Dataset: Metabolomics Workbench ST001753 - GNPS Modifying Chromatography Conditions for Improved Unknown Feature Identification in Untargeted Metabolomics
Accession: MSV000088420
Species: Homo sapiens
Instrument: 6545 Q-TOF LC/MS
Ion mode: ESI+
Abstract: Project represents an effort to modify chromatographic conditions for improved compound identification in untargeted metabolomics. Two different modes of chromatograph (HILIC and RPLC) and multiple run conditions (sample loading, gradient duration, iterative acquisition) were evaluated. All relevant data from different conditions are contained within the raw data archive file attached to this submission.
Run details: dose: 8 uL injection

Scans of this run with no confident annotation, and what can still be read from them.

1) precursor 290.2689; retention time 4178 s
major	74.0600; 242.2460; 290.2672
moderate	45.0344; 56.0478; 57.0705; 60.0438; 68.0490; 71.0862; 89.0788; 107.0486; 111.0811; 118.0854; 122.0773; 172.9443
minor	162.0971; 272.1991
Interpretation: Likely formula C16H35NO3 ([M+H]+, ion C16H36NO3+).

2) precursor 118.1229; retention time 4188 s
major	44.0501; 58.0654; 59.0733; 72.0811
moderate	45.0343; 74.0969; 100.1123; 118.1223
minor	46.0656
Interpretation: [M+H]+ of C6H15NO, probably N,N-Diethylethanolamine, CCN(CC)CCO. Likely class: Organonitrogen compounds.
Assigned peaks: 44.0501 C2H6N+; 45.0343 C2H5O+; 46.0656 C2H8N+; 58.0654 C3H8N+; 72.0811 C4H10N+; 74.0969 C4H12N+; 100.1123 C6H14N+; 118.1223 precursor
Ranked candidates for C6H15NO [M+H]+: 0.80 N,N-Diethylethanolamine, CCN(CC)CCO; 0.20 something else

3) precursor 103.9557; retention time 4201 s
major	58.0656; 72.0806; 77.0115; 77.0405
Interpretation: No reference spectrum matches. No confident formula.

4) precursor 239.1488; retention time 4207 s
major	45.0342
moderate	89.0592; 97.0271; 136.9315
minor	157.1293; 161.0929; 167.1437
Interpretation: [M+H]+ of C10H22O6, probably pentaethylene glycol, OCCOCCOCCOCCOCCO. This scan alone may not settle the call.
Assigned peaks: 45.0342 C2H5O+; 89.0592 C4H9O2+ (*CCOCCO)
Ranked candidates for C10H22O6 [M+H]+: 0.76 pentaethylene glycol, OCCOCCOCCOCCOCCO; 0.24 something else

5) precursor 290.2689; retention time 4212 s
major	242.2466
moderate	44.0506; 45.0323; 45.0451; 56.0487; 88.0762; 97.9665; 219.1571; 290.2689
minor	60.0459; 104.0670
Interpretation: Ion formula probably C16H36NO3+.
Assigned peaks: 56.0487 C3H6N+; 88.0762 C4H10NO+; 242.2466 C15H32NO+; 290.2689 precursor

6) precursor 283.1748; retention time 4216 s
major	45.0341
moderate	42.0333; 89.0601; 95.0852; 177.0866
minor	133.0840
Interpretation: [M+H]+ of C12H26O7; best candidate, uncertain: Hexaethylene glycol, OCCOCCOCCOCCOCCOCCO. Likely class: Organooxygen compounds.
Assigned peaks: 45.0341 C2H5O+; 89.0601 C4H9O2+; 95.0852 C7H11+
Ranked candidates for C12H26O7 [M+H]+: 0.68 Hexaethylene glycol, OCCOCCOCCOCCOCCOCCO; 0.32 something else

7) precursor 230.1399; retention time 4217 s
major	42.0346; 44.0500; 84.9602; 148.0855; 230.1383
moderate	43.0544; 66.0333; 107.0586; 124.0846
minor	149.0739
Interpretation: Ion formula probably C12H16N5+. This scan alone may not settle the call.

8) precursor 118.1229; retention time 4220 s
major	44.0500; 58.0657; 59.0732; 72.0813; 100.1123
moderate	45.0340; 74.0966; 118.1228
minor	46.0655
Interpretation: [M+H]+ of C6H15NO, probably N,N-Diethylethanolamine, CCN(CC)CCO. Likely class: Organonitrogen compounds.
Assigned peaks: 44.0500 C2H6N+; 45.0340 C2H5O+; 46.0655 C2H8N+; 58.0657 C3H8N+; 72.0813 C4H10N+; 74.0966 C4H12N+; 100.1123 C6H14N+; 118.1228 precursor
Ranked candidates for C6H15NO [M+H]+: 0.80 N,N-Diethylethanolamine, CCN(CC)CCO; 0.20 something else

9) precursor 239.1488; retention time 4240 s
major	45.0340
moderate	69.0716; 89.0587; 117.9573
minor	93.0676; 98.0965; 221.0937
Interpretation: [M+H]+ of C10H22O6, probably pentaethylene glycol, OCCOCCOCCOCCOCCO. This scan alone may not settle the call.
Assigned peaks: 45.0340 C2H5O+; 89.0587 C4H9O2+ (*CCOCCO)
Ranked candidates for C10H22O6 [M+H]+: 0.76 pentaethylene glycol, OCCOCCOCCOCCOCCO; 0.24 something else

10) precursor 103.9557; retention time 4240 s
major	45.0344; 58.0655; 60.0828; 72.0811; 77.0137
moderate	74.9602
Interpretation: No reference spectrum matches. No confident formula.

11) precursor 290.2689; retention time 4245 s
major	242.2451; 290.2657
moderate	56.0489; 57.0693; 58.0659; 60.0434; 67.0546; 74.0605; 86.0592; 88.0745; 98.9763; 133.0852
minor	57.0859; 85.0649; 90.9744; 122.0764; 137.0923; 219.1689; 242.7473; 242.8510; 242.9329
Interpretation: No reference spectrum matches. No confident formula. Small ions: 86.0592 C4H8NO+, 85.0649 C5H9O+, 74.0605 C3H8NO+, 67.0546 C5H7+, 58.0659 C3H8N+, 57.0693 C4H9+, 56.0489 C3H6N+.

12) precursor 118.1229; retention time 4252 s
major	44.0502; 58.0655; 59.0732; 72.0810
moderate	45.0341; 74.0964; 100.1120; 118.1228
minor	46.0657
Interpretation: [M+H]+ of C6H15NO, probably N,N-Diethylethanolamine, CCN(CC)CCO. Likely class: Organonitrogen compounds.
Assigned peaks: 44.0502 C2H6N+; 45.0341 C2H5O+; 46.0657 C2H8N+; 58.0655 C3H8N+; 72.0810 C4H10N+; 74.0964 C4H12N+; 100.1120 C6H14N+; 118.1228 precursor
Ranked candidates for C6H15NO [M+H]+: 0.80 N,N-Diethylethanolamine, CCN(CC)CCO; 0.20 something else

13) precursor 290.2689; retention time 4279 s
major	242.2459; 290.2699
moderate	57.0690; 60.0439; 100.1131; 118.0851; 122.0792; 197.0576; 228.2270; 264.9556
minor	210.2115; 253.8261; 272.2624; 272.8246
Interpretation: Ion formula probably C16H36NO3+.

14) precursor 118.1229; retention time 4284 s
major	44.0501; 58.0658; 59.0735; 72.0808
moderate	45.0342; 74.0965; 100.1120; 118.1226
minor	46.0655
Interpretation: [M+H]+ of C6H15NO, probably N,N-Diethylethanolamine, CCN(CC)CCO. Likely class: Organonitrogen compounds.
Assigned peaks: 44.0501 C2H6N+; 45.0342 C2H5O+; 46.0655 C2H8N+; 58.0658 C3H8N+; 72.0808 C4H10N+; 74.0965 C4H12N+; 100.1120 C6H14N+; 118.1226 precursor
Ranked candidates for C6H15NO [M+H]+: 0.80 N,N-Diethylethanolamine, CCN(CC)CCO; 0.20 something else

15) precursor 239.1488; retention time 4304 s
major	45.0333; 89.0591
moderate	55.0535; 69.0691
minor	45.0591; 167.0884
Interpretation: Likely pentaethylene glycol, OCCOCCOCCOCCOCCO or a close isomer (C10H22O6, [M+H]+). Likely class: Organooxygen compounds.
Assigned peaks: 45.0333 C2H5O+; 55.0535 C4H7+; 69.0691 C5H9+; 89.0591 C4H9O2+
Ranked candidates for C10H22O6 [M+H]+: 0.40 pentaethylene glycol, OCCOCCOCCOCCOCCO; 0.60 something else
